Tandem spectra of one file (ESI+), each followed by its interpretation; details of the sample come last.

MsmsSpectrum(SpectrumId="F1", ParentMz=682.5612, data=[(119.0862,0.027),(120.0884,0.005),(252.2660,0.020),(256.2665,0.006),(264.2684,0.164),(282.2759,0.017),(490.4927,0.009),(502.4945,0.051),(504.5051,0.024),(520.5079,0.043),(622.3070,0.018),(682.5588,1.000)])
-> Likely the lipid HexCer 34:1;O2 (C40H77NO8, [M+H-H2O]+). Estimated probability 0.79. Observed at 6.1 min.
Fragment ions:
  m/z 682.5588 C40H76NO7+ precursor
  m/z 520.5079 C34H66NO2+
  m/z 502.4945 C34H64NO+
  m/z 264.2684 C18H34N+
  m/z 119.0862 C9H11+

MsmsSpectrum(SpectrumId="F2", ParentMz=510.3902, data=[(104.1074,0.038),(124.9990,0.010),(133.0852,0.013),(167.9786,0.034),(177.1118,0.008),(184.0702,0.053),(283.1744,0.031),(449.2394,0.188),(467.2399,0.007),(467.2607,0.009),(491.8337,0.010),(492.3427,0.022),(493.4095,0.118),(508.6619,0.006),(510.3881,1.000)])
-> Composition C26H57NO6P+; not identified further. Observed at 3.0 min.

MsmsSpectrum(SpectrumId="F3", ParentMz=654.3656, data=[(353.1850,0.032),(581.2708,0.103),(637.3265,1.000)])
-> Candidate ion formulas, none certain: C30H56NO14+ (score 0.11, explains 94%). Observed at 3.4 min.

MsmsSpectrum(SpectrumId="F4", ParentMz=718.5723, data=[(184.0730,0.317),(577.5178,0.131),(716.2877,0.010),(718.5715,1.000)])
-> C40H81NO7P+; most likely C40H80NO7P as [M+H]+. No structure assigned. Class: Glycerophospholipids. Estimated probability 0.93. Observed at 6.7 min.
Fragment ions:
  m/z 718.5715 C40H81NO7P+ precursor
  m/z 577.5178 C37H69O4+
  m/z 184.0730 C5H15NO4P+

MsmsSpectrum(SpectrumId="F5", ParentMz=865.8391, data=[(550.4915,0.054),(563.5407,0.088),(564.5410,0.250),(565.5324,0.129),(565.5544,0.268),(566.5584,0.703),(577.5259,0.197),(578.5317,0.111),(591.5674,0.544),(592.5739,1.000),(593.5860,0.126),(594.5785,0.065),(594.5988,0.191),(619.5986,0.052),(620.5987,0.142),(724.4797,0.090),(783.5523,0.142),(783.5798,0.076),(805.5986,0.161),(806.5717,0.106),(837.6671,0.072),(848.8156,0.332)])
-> Best ion formula, uncertain: C55H110NO5+. What was isolated is the M+1 isotope of that ion. Observed at 11.2 min.

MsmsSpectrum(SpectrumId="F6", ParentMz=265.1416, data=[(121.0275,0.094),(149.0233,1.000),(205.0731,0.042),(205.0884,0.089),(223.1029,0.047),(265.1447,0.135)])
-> [M+H]+ of C15H20O4; a weak lead is CCCCOC(=O)c1ccccc1C(=O)OCCC or something close to it. Class: Benzene and substituted derivatives. Estimated probability 0.51. Observed at 5.4 min.
Fragment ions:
  m/z 265.1447 C15H21O4+ precursor
  m/z 149.0233 C8H5O3+
  m/z 121.0275 C7H5O2+
Ranked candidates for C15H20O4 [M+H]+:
  0.26 CCCCOC(=O)c1ccccc1C(=O)OCCC
  0.74 not listed

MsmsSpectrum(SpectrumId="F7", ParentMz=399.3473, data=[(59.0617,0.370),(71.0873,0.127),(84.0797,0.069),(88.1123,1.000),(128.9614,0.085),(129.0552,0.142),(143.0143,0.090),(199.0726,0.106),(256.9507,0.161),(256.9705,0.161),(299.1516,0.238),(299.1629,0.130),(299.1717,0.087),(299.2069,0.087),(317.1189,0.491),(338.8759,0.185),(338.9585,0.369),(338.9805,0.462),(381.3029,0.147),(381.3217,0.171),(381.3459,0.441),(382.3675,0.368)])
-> By mass alone: 129.0552 C6H9O3+, 88.1123 C5H14N+, 84.0797 C5H10N+. Observed at 4.0 min.

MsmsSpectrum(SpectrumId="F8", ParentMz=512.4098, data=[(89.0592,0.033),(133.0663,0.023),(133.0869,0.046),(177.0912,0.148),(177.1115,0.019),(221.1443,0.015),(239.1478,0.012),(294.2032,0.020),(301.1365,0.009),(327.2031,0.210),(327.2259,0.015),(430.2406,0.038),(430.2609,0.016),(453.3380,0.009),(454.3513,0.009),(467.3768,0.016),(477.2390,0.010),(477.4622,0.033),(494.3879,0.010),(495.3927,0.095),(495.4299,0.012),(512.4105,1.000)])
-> Best ion formula, uncertain: C33H54NO3+. Observed at 3.9 min.

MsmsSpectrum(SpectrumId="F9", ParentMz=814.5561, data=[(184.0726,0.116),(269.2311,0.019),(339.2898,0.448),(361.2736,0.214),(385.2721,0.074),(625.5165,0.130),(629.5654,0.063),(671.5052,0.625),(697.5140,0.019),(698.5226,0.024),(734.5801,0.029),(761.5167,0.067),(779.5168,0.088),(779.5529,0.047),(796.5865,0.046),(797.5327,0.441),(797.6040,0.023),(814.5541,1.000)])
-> Composition C44H81NO10P+; not identified further. Class: Glycerophospholipids. Estimated probability 0.99. Observed at 5.2 min.
Fragment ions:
  m/z 814.5541 C44H81NO10P+ precursor
  m/z 797.5327 C44H78O10P+ (loss of NH3)
  m/z 779.5168 C44H76O9P+ (loss of H2O + NH3)
  m/z 761.5167 C40H76NO10P+•
  m/z 361.2736 C23H37O3+
  m/z 339.2898 C21H39O3+
  m/z 184.0726 C5H15NO4P+

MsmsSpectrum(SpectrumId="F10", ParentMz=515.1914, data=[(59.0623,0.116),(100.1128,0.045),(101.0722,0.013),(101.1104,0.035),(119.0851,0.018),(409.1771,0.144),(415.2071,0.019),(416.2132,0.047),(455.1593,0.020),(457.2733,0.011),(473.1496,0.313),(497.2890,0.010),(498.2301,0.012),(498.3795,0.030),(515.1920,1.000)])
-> Best ion formula, uncertain: C22H38NaO8P2+. This ion alone may not settle the call. Observed at 0.9 min.

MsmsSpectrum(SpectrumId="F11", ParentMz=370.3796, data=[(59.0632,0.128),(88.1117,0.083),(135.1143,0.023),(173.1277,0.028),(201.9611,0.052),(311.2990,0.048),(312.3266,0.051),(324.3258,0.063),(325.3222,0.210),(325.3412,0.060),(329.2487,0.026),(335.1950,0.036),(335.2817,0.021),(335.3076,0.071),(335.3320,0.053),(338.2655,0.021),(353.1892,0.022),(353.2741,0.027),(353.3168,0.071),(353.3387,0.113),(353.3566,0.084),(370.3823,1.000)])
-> Mass differences fit C2H7N to 325.3222. By mass alone: 88.1117 C5H14N+. Observed at 4.5 min.

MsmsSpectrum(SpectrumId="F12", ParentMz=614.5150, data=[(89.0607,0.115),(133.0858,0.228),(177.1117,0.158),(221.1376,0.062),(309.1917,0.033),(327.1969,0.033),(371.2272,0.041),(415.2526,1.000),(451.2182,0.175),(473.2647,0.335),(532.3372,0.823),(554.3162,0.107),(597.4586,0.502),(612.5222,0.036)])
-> Best ion formula, uncertain: C36H70NO6+. What was isolated is the M+2 isotope of that ion. Observed at 2.1 min.

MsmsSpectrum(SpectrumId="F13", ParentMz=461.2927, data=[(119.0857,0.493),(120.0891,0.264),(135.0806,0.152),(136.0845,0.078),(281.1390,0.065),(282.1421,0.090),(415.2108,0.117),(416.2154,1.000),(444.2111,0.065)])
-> By mass alone: 135.0806 C9H11O+, 119.0857 C9H11+. Observed at 0.7 min.

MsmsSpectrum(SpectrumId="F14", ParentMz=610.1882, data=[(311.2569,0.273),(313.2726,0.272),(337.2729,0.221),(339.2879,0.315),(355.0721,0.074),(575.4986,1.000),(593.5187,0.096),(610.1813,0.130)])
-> Likely siloxane background ion. Estimated probability 0.95. Observed at 7.6 min.

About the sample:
Organism: Mus musculus
Study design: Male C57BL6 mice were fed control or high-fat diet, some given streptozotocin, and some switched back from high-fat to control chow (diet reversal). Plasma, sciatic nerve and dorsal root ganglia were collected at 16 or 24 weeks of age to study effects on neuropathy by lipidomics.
Strain: C57BL/6
Time: 24 weeks of age
Material: sciatic nerve
Treatment: high-fat diet plus streptozotocin, diet reversed to control
Study: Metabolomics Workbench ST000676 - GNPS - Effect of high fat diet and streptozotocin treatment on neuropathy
